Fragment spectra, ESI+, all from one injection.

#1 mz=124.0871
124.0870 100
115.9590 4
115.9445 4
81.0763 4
Ion formula probably C6H10N3+. Elutes at 814 s.

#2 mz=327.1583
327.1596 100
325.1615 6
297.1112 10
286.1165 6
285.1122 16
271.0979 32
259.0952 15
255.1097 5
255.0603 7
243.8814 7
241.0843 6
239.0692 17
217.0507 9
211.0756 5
Ion formula C20H23O4+; adduct and structure open. This scan alone may not settle the call. Elutes at 814 s.

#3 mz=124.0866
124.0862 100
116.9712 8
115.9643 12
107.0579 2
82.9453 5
Ion formula probably C6H10N3+. This scan alone may not settle the call. Elutes at 812 s.

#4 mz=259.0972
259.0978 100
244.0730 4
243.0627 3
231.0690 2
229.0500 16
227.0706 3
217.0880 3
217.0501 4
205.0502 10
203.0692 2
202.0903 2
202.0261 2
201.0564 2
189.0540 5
Ion C15H15O4+, likely [M+H]+ of C15H14O4; structure open. Elutes at 814 s.
Fragment ions: 259.0978 = C15H15O4+ precursor; 244.0730 = C14H12O4+•; 229.0500 = C13H9O4+ loss of C2H6; 227.0706 = C14H11O3+ loss of CH4O; 217.0501 = C12H9O4+ loss of C3H6; 205.0502 = C11H9O4+ loss of C4H6; 202.0261 = C11H6O4+•; 189.0540 = C11H9O3+ loss of C4H6O
Ranked candidates for C15H14O4 [M+H]+: Xanthoxyletin, COc1c2c(cc3oc(=O)ccc13)OC(C)(C)C=C2: 0.24; 5-Methoxyseselin, COc1cc2c(c3oc(=O)ccc13)C=CC(C)(C)O2: 0.07; not listed: 0.69

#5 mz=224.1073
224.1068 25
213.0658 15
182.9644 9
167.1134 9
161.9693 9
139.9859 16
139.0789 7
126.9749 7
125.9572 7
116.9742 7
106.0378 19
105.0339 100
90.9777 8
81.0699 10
Ion formula probably C15H14NO+. Elutes at 817 s.
Fragment ions: 224.1068 = C15H14NO+ precursor; 105.0339 = C7H5O+; 81.0699 = C6H9+

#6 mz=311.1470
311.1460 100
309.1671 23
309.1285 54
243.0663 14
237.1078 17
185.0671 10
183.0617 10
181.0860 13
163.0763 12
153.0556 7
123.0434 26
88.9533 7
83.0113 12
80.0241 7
Ion formula probably C14H24NaO6+. This scan alone may not settle the call. Elutes at 821 s.

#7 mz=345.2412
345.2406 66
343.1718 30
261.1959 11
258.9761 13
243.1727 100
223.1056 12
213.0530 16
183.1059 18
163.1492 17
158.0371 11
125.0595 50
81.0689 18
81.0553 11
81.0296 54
Ion formula probably C20H34NaO3+. This scan alone may not settle the call. Elutes at 814 s.

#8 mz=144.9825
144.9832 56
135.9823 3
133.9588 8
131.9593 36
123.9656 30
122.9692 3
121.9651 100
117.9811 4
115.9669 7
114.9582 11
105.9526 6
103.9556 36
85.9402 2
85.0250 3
Likely inorganic or metal-containing ion. Elutes at 814 s.

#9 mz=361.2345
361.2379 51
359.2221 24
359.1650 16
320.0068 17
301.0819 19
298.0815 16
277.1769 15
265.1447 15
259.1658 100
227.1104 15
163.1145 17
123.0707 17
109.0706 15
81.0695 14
Small ions: 81.0695 C6H9+. No confident formula. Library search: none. Elutes at 811 s.

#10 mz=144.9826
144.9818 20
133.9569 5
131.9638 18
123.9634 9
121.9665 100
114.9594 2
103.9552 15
Likely inorganic or metal-containing ion. Elutes at 815 s.

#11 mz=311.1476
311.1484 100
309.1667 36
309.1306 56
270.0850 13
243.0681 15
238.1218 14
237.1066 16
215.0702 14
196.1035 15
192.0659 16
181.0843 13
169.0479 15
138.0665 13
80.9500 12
Ion formula probably C14H24NaO6+. This scan alone may not settle the call. Elutes at 820 s.

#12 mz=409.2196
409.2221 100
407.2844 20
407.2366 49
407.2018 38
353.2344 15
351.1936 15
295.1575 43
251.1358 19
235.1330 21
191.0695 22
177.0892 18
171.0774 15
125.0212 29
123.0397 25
Ion formula probably C20H34NaO7+. The call may need more than this one scan. Elutes at 817 s.

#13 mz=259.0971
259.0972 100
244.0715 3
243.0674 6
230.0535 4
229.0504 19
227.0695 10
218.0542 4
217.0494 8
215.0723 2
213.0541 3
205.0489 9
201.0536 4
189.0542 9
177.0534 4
Ion C15H15O4+, likely [M+H]+ of C15H14O4; structure open. Class: Coumarins and derivatives. Elutes at 813 s.
Fragment ions: 259.0972 = C15H15O4+ precursor; 229.0504 = C13H9O4+ loss of C2H6; 227.0695 = C14H11O3+ loss of CH4O; 217.0494 = C12H9O4+ loss of C3H6; 213.0541 = C13H9O3+ loss of C2H6O; 205.0489 = C11H9O4+ loss of C4H6; 189.0542 = C11H9O3+ loss of C4H6O
Ranked candidates for C15H14O4 [M+H]+: Xanthoxyletin, COc1c2c(cc3oc(=O)ccc13)OC(C)(C)C=C2: 0.24; 5-Methoxyseselin, COc1cc2c(c3oc(=O)ccc13)C=CC(C)(C)O2: 0.07; not listed: 0.69

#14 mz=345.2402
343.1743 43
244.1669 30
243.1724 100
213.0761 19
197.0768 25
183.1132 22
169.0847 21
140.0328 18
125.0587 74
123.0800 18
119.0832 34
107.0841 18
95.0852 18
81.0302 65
Small ions: 95.0852 C7H11+. No confident formula. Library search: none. Elutes at 812 s.

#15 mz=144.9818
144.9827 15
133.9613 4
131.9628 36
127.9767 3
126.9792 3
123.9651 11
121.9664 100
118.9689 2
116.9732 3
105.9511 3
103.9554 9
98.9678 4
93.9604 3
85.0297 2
Likely inorganic or metal-containing ion. Elutes at 812 s.

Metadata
Organism: Citrus sinensis
Instrument: maXis 4G
Preparation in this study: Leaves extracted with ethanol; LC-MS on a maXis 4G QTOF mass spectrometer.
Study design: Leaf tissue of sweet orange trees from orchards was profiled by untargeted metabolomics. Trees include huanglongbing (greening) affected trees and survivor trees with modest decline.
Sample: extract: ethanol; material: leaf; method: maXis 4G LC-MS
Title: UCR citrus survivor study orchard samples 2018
